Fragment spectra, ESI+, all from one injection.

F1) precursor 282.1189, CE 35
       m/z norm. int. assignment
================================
   87.0438         39
  150.0770       1000 C6H8N5+ (C5H8O4 lost)
What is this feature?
The ion is C11H16N5O4+. A better scan would help confirm this. tR 426 s.

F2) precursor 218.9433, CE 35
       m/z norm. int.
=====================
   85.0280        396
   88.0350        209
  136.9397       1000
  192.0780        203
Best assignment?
Likely salt cluster ion: C2H6O6PNaK+. A better scan would help confirm this. tR 421 s.

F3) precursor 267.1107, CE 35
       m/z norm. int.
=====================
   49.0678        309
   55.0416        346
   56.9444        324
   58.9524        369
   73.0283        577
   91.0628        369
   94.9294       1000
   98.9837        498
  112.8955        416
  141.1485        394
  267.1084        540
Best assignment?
The ion is C11H20KN2O3+. Another ion of the same compound would help confirm this. Some main peaks are unassigned, so the spectrum may be mixed. tR 420 s.

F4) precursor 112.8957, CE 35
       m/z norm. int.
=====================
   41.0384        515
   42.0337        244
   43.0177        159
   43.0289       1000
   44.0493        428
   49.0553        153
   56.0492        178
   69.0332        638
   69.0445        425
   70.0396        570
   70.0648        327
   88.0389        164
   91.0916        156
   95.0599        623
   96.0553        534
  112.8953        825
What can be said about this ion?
Unknown. tR 423 s.

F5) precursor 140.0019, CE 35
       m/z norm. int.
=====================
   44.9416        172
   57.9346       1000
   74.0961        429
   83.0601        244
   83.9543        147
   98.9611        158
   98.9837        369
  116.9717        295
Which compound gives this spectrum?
Reads as inorganic or metal-containing ion. tR 423 s.

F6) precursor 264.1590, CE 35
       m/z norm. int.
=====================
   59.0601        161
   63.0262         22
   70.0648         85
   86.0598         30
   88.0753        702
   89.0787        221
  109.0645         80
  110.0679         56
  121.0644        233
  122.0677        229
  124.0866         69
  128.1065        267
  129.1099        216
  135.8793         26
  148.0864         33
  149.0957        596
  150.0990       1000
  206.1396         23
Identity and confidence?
Ion C15H22NO3+, likely [M+H]+ of C15H21NO3; structure open. Some main peaks are unassigned, so the spectrum may be mixed. tR 425 s.

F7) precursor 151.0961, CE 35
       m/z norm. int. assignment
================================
   42.0336         58
   45.0333       1000 C2H5O+ (C4H10O3 lost)
   56.0494         27
   61.0104         26
   89.0594         94 C4H9O2+ (C2H6O2 lost)
Best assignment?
[M+H]+ of C6H14O4, probably Triethylene glycol, OCCOCCOCCO. Likely class: Organooxygen compounds. tR 426 s.
Chance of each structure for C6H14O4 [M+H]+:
- Triethylene glycol, OCCOCCOCCO (77%)
- none of these (23%)

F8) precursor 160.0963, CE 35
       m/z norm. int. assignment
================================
   44.0493        247 C2H6N+ (C5H8O3 lost)
   45.0527         92
   50.9852         68
   55.0229         74
   58.0649        778 C3H8N+ dimethyliminium
   59.0682        487
   71.0683         73
   88.0753        831 C4H10NO+ (C3H4O2 lost)
   89.0787       1000
  101.0786         79
  102.0545         69 C4H8NO2+ (C3H6O lost)
Identity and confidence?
[M+H]+ of C7H13NO3, probably Betonicine, C[N+]1(C)CC(O)CC1C(=O)[O-]. tR 427 s.
Chance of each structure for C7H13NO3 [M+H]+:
- Betonicine, C[N+]1(C)CC(O)CC1C(=O)[O-] (86%)
- none of these (14%)

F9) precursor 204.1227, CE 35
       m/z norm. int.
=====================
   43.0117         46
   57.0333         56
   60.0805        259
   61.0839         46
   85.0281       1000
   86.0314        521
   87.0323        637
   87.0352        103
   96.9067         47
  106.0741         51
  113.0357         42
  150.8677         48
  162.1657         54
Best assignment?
The ion is C9H18NO4+. tR 425 s.

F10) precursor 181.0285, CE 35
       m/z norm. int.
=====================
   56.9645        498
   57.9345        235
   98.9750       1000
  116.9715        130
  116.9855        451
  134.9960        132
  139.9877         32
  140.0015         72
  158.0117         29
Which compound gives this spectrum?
Reads as inorganic or metal-containing ion. tR 425 s.

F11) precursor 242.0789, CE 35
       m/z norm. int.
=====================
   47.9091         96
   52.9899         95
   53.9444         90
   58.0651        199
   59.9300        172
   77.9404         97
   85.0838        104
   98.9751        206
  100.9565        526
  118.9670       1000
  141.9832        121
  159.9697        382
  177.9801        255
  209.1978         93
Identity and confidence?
The ion is C9H17KNO4+. Another ion of the same compound would help confirm this. Some main peaks are unassigned, so the spectrum may be mixed. tR 425 s.

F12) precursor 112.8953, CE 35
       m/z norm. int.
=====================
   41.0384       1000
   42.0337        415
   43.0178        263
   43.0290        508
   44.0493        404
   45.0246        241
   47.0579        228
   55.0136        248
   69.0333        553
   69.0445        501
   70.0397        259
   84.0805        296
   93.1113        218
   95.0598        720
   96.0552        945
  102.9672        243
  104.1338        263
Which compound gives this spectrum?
No confident match or formula. tR 427 s.

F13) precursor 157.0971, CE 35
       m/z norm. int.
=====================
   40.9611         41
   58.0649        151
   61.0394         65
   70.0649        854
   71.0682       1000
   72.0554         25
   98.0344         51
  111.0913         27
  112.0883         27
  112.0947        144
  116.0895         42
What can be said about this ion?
The ion is C7H13N2O2+. Some main peaks are unassigned, so the spectrum may be mixed. tR 421 s.

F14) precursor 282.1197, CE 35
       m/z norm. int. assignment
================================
  150.0770        989 C6H8N5+ (C5H8O4 lost)
  151.0741        290
  151.0804       1000
What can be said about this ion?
The ion is C11H16N5O4+. Likely class: Purine nucleosides. tR 421 s.

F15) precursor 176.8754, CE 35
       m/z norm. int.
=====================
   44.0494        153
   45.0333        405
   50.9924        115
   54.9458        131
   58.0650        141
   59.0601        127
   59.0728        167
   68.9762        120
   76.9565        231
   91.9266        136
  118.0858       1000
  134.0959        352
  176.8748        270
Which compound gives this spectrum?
No annotation. tR 422 s.

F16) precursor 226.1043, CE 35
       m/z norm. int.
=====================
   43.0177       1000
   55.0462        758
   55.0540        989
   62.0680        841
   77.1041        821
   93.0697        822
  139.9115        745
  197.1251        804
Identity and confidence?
The ion is C9H17NNaO4+. Another ion of the same compound would help confirm this. Some main peaks are unassigned, so the spectrum may be mixed. tR 427 s.

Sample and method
Organism or sample type: Homo sapiens
MS platform: Thermo Orbitrap Fusion Lumos Tribrid
Study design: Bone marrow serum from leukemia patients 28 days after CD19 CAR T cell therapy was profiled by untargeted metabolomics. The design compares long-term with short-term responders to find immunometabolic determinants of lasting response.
Run details: clinical group: leukemia, long-term responder to CD19 CAR T therapy; material: bone marrow serum; method: HILIC positive; treatment: CD19 CAR T cell therapy; time: day 28 after CAR T infusion
Dataset: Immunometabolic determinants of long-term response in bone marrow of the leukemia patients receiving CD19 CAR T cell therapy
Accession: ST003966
